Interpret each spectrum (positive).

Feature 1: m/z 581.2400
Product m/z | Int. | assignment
253.0493 | 15 | C15H9O4+
285.0882 | 5 | C15H13N2O4+
295.0637 | 100 | 
297.0862 | 3 | 
537.2136 | 21 | C31H29N4O5+ loss of C2H4O
563.2278 | 4 | C33H31N4O5+ loss of H2O
Annotation: Best ion formula, uncertain: C33H33N4O6+. Likely class: Tetrapyrroles and derivatives. This scan alone may not settle the call. RT = 144 s

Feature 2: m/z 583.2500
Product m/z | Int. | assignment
285.0899 | 4 | C18H14NaO2+
295.1172 | 3 | 
296.1926 | 3 | 
297.0827 | 100 | C10H17O10+
298.1462 | 2 | 
299.0858 | 16 | 
539.2122 | 5 | 
565.1759 | 15 | 
566.2470 | 14 | C30H39NaO9+•
Annotation: Best ion formula, uncertain: C30H40NaO10+. This scan alone may not settle the call. RT = 146 s

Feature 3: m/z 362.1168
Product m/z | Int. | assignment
149.0531 | 6 | 
150.1355 | 2 | 
168.1479 | 2 | 
184.0898 | 13 | C8H14N3S+ loss of C9H6O4
214.0296 | 100 | 
298.1513 | 23 | 
344.3046 | 2 | 
Annotation: [M+H]+ of C17H19N3O4S, probably Omeprazole sulfone, COc1ccc2nc(S(=O)(=O)Cc3ncc(C)c(OC)c3C)[nH]c2c1. Likely class: Benzimidazoles. This scan alone may not settle the call. RT = 149 s.
Chance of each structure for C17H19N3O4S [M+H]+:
  Omeprazole sulfone, COc1ccc2nc(S(=O)(=O)Cc3ncc(C)c(OC)c3C)[nH]c2c1, p=89%
  other, p=11%

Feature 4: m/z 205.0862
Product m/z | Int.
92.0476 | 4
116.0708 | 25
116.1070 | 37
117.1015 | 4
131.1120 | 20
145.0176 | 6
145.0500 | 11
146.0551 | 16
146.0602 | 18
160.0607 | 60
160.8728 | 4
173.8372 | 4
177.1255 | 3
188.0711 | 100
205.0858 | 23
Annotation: Best ion formula, uncertain: C12H13O3+. May be an in-source fragment. Some main peaks are unassigned, so the spectrum may be mixed. RT = 152 s

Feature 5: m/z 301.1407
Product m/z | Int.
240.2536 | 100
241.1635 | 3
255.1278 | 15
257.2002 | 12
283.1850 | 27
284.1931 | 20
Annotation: Best ion formula, uncertain: C16H22NaO4+. This ion alone may not settle the call. Some main peaks are unassigned, so the spectrum may be mixed. RT = 154 s

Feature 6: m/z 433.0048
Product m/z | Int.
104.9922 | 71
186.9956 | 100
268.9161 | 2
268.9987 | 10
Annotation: Probably not a sample metabolite as such: salt cluster ion, C10H15O10Na6+. RT = 162 s

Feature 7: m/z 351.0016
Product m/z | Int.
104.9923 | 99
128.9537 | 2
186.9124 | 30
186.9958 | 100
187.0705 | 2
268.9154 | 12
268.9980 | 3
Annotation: Probably not a sample metabolite as such: salt cluster ion, C8H12O8Na5+. RT = 162 s

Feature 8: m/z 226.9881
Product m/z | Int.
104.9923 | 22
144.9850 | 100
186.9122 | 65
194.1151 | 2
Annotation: Probably not a sample metabolite as such: salt cluster ion, C4H7O5Na4+. RT = 164 s

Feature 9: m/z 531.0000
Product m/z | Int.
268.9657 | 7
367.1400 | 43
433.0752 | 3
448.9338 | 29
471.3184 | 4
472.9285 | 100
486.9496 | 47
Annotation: Likely inorganic or metal-containing ion. RT = 166 s

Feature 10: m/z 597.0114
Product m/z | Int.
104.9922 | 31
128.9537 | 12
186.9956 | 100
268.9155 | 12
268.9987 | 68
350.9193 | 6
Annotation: Probably not a sample metabolite as such: salt cluster ion, C14H21O14Na8+. RT = 166 s

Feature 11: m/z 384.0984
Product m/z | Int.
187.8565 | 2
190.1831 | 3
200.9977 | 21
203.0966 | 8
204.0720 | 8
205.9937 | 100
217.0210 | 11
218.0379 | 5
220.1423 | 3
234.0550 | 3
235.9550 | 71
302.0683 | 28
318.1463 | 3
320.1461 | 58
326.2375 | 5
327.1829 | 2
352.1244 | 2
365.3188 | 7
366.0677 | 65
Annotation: Ion formula C17H19N3NaO4S+; adduct and structure open. This scan alone may not settle the call. RT = 169 s

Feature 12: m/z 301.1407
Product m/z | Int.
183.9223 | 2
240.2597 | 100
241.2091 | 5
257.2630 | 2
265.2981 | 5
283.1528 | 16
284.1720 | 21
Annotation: Best ion formula, uncertain: C16H22NaO4+. This scan alone may not settle the call. Some main peaks are unassigned, so the spectrum may be mixed. RT = 183 s

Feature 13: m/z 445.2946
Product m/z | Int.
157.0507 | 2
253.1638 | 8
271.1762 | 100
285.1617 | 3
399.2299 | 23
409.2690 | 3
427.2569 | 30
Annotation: Ion formula C27H41O5+; adduct and structure open. This scan alone may not settle the call. Some main peaks are unassigned, so the spectrum may be mixed. RT = 186 s

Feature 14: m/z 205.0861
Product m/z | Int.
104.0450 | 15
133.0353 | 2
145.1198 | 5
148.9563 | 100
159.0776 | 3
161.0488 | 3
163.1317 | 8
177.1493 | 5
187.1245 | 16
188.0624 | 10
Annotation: Best ion formula, uncertain: C12H13O3+. This scan alone may not settle the call. Some main peaks are unassigned, so the spectrum may be mixed. RT = 186 s

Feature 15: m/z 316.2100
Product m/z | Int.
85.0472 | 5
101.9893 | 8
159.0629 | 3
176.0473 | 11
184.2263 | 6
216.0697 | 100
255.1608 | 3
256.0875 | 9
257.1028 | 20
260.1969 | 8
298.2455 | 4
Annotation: Best ion formula, uncertain: C16H30NO5+. This scan alone may not settle the call. Some main peaks are unassigned, so the spectrum may be mixed. RT = 188 s

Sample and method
Organism: Homo sapiens
MS platform: LTQ Velos ETD
Sample: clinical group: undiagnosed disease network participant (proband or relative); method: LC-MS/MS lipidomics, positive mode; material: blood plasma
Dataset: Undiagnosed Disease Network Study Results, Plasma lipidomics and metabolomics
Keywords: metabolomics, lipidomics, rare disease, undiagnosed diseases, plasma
